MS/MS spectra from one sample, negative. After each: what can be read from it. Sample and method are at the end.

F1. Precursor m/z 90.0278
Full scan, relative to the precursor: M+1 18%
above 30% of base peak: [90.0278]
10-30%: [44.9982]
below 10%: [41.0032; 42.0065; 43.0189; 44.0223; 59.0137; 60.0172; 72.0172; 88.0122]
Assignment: Composition C3H5O3-; not identified further. What was isolated is the M+1 isotope of that ion. Eluted at 4.2 min. CE 30.

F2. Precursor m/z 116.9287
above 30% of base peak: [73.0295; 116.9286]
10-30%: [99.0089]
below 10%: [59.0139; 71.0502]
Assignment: No annotation. The spectrum may be mixed. Eluted at 4.1 min. CE 30.

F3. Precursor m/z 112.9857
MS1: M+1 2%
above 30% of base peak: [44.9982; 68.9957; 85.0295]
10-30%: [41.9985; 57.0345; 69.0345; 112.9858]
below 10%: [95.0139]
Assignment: Composition C2F3O2-; not identified further. Eluted at 4.1 min. CE 30.

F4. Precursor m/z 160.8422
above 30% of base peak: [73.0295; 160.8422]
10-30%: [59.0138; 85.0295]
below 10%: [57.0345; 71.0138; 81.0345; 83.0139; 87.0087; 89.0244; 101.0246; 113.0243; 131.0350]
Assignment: Not annotated. The spectrum may be mixed. Eluted at 4.1 min. CE 30.

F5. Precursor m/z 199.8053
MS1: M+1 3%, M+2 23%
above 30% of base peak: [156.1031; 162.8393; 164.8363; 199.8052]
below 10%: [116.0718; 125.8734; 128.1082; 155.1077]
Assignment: Likely inorganic or metal-containing ion. This scan alone may not settle the call. Eluted at 4.1 min. CE 30.

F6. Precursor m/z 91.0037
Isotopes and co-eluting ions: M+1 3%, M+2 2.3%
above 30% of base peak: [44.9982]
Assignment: Composition C2H3O4-; not identified further. This scan alone may not settle the call. Eluted at 4.1 min. CE 30.
Assigned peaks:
44.9982 CHO2- loss of CH2O2

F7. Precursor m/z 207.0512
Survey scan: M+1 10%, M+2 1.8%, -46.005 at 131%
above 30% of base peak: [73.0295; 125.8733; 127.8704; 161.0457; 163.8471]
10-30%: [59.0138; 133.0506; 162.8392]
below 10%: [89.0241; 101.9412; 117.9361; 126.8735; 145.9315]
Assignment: Composition C7H11O7-; not identified further. Some main peaks are unassigned, so the spectrum may be mixed. Eluted at 4.1 min. CE 30.

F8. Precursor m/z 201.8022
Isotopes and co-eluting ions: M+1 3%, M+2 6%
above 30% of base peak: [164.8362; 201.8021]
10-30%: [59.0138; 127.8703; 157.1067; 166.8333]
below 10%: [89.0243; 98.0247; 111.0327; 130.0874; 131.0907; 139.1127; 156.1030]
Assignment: Likely inorganic or metal-containing ion. This scan alone may not settle the call. Eluted at 4.2 min. CE 30.

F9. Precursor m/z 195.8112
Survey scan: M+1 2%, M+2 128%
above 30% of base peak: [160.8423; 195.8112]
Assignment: Likely inorganic or metal-containing ion. Eluted at 4.1 min. CE 30.

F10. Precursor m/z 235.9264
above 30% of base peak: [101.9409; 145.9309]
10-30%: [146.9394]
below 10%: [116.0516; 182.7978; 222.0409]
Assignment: Likely inorganic or metal-containing ion. Eluted at 4.1 min. CE 30.

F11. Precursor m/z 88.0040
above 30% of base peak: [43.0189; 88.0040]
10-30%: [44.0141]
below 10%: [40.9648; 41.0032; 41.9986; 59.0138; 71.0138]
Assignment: Precursor loses CO2 to 44.0141. Fragments with one fitting formula: 41.0032 C2HO-. Eluted at 4.2 min. CE 30.

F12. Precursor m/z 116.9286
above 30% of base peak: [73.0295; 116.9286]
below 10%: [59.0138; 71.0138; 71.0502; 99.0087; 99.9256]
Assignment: No confident match or formula. The spectrum may be mixed. Eluted at 4.2 min. CE 30.

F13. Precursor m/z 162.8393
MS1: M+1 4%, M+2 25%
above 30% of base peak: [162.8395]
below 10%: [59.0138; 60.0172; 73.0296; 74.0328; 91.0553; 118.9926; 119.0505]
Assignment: Unknown. Eluted at 4.1 min. CE 30.

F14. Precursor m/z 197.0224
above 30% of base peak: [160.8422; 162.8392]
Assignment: Likely inorganic or metal-containing ion. The spectrum may be mixed. Eluted at 4.2 min. CE 30.

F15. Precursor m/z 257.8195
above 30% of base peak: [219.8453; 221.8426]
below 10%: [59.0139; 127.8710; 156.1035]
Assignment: Likely inorganic or metal-containing ion. Eluted at 4.1 min. CE 30.

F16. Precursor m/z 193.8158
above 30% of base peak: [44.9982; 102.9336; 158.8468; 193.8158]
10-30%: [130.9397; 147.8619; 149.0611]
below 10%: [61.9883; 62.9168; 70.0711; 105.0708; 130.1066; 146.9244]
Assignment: Likely inorganic or metal-containing ion. This scan alone may not settle the call. The spectrum may be mixed. Eluted at 4.2 min. CE 30.

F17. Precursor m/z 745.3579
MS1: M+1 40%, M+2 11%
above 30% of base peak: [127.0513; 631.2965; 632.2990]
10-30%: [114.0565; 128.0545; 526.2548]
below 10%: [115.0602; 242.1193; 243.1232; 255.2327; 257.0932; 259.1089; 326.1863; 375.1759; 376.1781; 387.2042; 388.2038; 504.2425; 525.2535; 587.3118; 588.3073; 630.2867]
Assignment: Likely formula C39H50N6O9 ([M-H]-, ion C39H49N6O9-). This scan alone may not settle the call. Eluted at 4.1 min. CE 30.
Assigned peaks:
114.0565 C5H8NO2-
127.0513 C5H7N2O2-
242.1193 C15H16NO2-
243.1232 C12H19O5-
255.2327 C16H31O2-
257.0932 C14H13N2O3-
259.1089 C14H15N2O3-
375.1759 C28H23O-
376.1781 C21H22N5O2-
387.2042 C20H27N4O4-
525.2535 C36H33N2O2-
587.3118 C35H43N2O6-
588.3073 C34H42N3O6-
632.2990 C35H42N3O8-

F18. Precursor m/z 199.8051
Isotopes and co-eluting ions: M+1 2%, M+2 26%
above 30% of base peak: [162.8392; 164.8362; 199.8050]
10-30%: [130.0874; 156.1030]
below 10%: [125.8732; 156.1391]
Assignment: Likely inorganic or metal-containing ion. This scan alone may not settle the call. Eluted at 4.2 min. CE 30.

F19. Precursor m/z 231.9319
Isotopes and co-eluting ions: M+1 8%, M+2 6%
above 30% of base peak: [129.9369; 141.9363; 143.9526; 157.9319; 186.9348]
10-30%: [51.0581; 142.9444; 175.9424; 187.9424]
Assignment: Likely inorganic or metal-containing ion. Eluted at 4.2 min. CE 30.

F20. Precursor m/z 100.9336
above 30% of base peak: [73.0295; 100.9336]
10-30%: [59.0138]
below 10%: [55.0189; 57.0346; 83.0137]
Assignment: Unassigned. The spectrum may be mixed. Eluted at 4.2 min. CE 30.

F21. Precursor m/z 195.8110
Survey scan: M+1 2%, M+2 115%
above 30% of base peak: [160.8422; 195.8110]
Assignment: Likely inorganic or metal-containing ion. Eluted at 4.2 min. CE 30.

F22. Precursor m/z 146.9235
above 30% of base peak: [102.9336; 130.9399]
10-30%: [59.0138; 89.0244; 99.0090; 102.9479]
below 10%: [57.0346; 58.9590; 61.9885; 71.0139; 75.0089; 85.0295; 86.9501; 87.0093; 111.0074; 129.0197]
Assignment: Precursor loses CO2 to 102.9336. The spectrum may be mixed. Eluted at 4.2 min. CE 30.

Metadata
Species: Lacticaseibacillus casei
Mass spectrometer: Thermo Orbitrap Exploris 120
Medium: MRS
Method: negative ion mode, reversed phase
Time: 2 hours
Treatment: hydrogen peroxide oxidative stress
Dose: 1.5 mM
Material: bacterial cells
Genotype: evolved strain
Title: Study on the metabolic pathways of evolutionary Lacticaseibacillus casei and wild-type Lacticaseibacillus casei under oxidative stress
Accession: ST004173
